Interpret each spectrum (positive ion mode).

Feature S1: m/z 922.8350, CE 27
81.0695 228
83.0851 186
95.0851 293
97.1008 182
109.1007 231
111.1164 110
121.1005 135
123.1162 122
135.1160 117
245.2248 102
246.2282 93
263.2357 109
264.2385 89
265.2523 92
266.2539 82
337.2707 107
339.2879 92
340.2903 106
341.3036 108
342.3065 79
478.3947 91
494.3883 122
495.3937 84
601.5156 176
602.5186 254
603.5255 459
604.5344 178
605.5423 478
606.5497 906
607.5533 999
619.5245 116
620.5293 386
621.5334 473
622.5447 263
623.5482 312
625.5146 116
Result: Ion formula C57H110NO7+; adduct and structure open. Likely class: Glycerolipids. The selected precursor is its M+2 isotope peak. (p = 0.91). RT 874 s.

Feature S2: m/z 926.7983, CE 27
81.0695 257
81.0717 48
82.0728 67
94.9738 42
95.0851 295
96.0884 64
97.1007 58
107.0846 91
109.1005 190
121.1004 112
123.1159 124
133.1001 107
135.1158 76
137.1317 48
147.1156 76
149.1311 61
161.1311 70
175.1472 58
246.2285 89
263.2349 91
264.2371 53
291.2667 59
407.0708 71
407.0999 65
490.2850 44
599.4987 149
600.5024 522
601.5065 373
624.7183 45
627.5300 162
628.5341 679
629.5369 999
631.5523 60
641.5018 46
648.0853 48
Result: Small ions: 121.1004 C9H13+, 109.1005 C8H13+, 97.1007 C7H13+, 95.0851 C7H11+, 81.0695 C6H9+. RT 877 s.

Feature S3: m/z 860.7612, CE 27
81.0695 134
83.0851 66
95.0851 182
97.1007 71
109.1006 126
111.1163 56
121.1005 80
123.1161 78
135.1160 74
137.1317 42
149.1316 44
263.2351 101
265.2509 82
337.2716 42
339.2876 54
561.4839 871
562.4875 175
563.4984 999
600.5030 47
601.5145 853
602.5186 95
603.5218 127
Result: Best ion formula, uncertain: C54H100NO6+. RT 878 s.

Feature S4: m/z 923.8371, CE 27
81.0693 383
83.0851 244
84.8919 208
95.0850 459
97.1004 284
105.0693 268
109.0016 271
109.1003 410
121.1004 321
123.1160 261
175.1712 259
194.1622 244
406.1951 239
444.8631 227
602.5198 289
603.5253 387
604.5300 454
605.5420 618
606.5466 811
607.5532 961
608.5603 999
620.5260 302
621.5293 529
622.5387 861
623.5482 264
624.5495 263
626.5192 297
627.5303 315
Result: Best ion formula, uncertain: C56H111N2O7+. This ion alone may not settle the call. (p = 0.74). RT 879 s.
Fragment ions: 81.0693: C6H9+ | 83.0851: C6H11+ | 95.0850: C7H11+ | 97.1004: C7H13+ | 105.0693: C8H9+ | 109.0016: C4HN2O2+ | 109.1003: C8H13+ | 121.1004: C9H13+ | 123.1160: C9H15+ | 603.5253: C34H71N2O6+ | 606.5466: C38H72NO4+ | 608.5603: C38H74NO4+ | 622.5387: C38H72NO5+ | 624.5495: C38H74NO5+ | 627.5303: C36H71N2O6+

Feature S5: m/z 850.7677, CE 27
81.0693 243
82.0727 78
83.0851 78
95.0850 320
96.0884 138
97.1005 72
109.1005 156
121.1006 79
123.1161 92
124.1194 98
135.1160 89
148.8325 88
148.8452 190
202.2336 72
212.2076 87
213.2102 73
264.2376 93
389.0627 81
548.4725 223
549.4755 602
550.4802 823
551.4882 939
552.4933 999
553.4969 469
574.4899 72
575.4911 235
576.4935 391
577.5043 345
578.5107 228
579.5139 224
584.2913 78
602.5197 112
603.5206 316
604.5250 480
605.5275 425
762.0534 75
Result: Small ions: 135.1160 C10H15+, 123.1161 C9H15+, 121.1006 C9H13+, 109.1005 C8H13+, 97.1005 C7H13+, 95.0850 C7H11+, 83.0851 C6H11+, 81.0693 C6H9+. RT 879 s.

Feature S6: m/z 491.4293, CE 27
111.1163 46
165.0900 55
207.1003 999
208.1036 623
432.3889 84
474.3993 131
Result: alpha-TOCHOPHERYL ACETATE, CC(=O)Oc1c(C)c(C)c2c(c1C)CCC(C)(CCCC(C)CCCC(C)CCCC(C)C)O2 or a close isomer (C31H52O3, [M+NH4]+). Likely class: Prenol lipids. The selected precursor is its M+1 isotope peak. (p = 0.93). RT 883 s.

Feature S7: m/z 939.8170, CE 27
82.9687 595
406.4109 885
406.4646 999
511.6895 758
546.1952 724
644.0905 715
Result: Best ion formula, uncertain: C59H107N2O6+. This ion alone may not settle the call. Much of the strong signal is not assigned to this ion. RT 883 s.

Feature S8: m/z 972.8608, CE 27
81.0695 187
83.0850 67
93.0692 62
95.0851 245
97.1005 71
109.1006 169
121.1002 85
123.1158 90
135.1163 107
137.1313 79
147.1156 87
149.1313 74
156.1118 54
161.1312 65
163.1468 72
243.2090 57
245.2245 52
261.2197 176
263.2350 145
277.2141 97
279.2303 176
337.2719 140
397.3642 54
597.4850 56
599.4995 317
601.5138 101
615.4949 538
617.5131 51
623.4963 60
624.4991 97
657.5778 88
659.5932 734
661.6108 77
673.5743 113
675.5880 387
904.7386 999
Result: Ion formula C61H114NO7+; adduct and structure open. Likely class: Glycerolipids. (p = 0.93). RT 884 s.
Fragment ions: 81.0695: C6H9+ | 83.0850: C6H11+ | 93.0692: C7H9+ | 95.0851: C7H11+ | 97.1005: C7H13+ | 109.1006: C8H13+ | 121.1002: C9H13+ | 123.1158: C9H15+ | 135.1163: C10H15+ | 137.1313: C10H17+ | 147.1156: C11H15+ | 149.1313: C11H17+ | 161.1312: C12H17+ | 163.1468: C12H19+ | 243.2090: C18H27+ | 245.2245: C18H29+ | 261.2197: C18H29O+ | 263.2350: C18H31O+ | 277.2141: C18H29O2+ | 279.2303: C18H31O2+ | 337.2719: C21H37O3+ | 397.3642: C25H49O3+ | 599.4995: C39H67O4+ | 601.5138: C39H69O4+ | 615.4949: C39H67O5+ | 617.5131: C39H69O5+ | 657.5778: C43H77O4+ | 659.5932: C43H79O4+ | 661.6108: C43H81O4+ | 673.5743: C43H77O5+ | 675.5880: C43H79O5+

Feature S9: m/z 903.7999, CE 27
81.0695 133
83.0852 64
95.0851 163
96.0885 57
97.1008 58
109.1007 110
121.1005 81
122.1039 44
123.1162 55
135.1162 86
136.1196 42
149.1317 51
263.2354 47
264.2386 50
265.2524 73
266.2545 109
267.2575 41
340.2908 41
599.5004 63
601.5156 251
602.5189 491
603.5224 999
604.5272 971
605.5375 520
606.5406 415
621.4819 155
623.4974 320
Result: Ion formula C57H107O7+; adduct and structure open. This ion alone may not settle the call. (p = 0.91). RT 888 s.
Fragment ions: 81.0695: C6H9+ | 83.0852: C6H11+ | 95.0851: C7H11+ | 97.1008: C7H13+ | 109.1007: C8H13+ | 121.1005: C9H13+ | 123.1162: C9H15+ | 135.1162: C10H15+ | 149.1317: C11H17+ | 263.2354: C18H31O+ | 265.2524: C18H33O+ | 601.5156: C39H69O4+ | 605.5375: C35H73O7+

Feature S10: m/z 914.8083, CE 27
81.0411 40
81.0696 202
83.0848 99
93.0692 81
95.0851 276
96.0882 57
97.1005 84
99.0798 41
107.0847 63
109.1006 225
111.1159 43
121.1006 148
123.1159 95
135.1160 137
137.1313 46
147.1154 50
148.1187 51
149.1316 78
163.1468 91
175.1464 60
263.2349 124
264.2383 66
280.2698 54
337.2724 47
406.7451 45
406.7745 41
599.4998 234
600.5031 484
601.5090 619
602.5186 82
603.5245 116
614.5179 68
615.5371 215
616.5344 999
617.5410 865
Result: Ion formula C58H108NO6+; adduct and structure open. Likely class: Glycerolipids. A better scan would help confirm this. (p = 0.97). RT 888 s.
Fragment ions: 81.0696: C6H9+ | 83.0848: C6H11+ | 93.0692: C7H9+ | 95.0851: C7H11+ | 97.1005: C7H13+ | 99.0798: C6H11O+ | 107.0847: C8H11+ | 109.1006: C8H13+ | 111.1159: C8H15+ | 121.1006: C9H13+ | 123.1159: C9H15+ | 135.1160: C10H15+ | 137.1313: C10H17+ | 147.1154: C11H15+ | 149.1316: C11H17+ | 163.1468: C12H19+ | 175.1464: C13H19+ | 263.2349: C18H31O+ | 337.2724: C21H37O3+ | 599.4998: C39H67O4+ | 615.5371: C40H71O4+

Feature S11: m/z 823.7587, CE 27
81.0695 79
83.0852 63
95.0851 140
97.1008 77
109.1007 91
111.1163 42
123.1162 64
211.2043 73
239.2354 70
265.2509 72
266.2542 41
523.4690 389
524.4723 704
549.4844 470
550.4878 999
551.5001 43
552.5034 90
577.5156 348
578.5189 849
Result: Best ion formula, uncertain: C51H100NO6+. RT 889 s.

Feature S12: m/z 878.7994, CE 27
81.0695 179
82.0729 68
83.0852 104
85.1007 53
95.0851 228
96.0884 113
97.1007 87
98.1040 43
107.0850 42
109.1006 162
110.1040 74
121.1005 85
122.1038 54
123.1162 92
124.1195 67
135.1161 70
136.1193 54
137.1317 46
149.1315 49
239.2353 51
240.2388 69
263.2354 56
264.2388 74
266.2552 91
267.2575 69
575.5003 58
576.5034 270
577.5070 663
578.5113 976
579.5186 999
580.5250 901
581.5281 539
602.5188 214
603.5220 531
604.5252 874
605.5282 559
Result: Small ions: 135.1161 C10H15+, 123.1162 C9H15+, 121.1005 C9H13+, 109.1006 C8H13+, 97.1007 C7H13+, 95.0851 C7H11+, 85.1007 C6H13+, 83.0852 C6H11+, 81.0695 C6H9+. RT 890 s.

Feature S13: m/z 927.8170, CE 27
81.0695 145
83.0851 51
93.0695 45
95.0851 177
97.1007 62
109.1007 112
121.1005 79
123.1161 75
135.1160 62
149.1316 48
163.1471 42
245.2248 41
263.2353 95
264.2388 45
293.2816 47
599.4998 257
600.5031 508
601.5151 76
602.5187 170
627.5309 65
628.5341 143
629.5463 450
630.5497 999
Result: Best ion formula, uncertain: C59H108NO6+. RT 891 s.

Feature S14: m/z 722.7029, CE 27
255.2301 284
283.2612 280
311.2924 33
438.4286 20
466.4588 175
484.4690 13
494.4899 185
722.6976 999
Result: Best ion formula, uncertain: C46H92NO4+. (p = 0.53). RT 892 s.
Fragment ions: 255.2301: C16H31O2+ | 283.2612: C18H35O2+ | 311.2924: C20H39O2+ | 438.4286: C28H56NO2+ | 466.4588: C30H60NO2+ | 484.4690: C30H62NO3+ | 494.4899: C32H64NO2+ | 722.6976: C46H92NO4+ (precursor)

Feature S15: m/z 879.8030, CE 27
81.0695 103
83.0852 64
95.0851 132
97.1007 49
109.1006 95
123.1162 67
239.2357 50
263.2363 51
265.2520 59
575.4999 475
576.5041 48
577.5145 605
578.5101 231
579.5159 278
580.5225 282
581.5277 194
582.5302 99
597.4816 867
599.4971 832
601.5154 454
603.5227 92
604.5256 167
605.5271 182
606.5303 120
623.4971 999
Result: Small ions: 123.1162 C9H15+, 109.1006 C8H13+, 95.0851 C7H11+, 83.0852 C6H11+, 81.0695 C6H9+. The spectrum may be mixed. RT 894 s.

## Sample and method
Sample origin: Helicoverpa armigera
MS platform: Thermo Fusion Tribrid Orbitrap
Study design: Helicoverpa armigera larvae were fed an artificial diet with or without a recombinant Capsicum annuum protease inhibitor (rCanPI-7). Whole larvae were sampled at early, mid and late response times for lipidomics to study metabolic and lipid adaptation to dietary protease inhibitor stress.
Time: mid response (12-24 h)
Treatment: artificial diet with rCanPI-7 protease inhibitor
Material: whole larvae
Method: positive mode
Medium: artificial diet
Project: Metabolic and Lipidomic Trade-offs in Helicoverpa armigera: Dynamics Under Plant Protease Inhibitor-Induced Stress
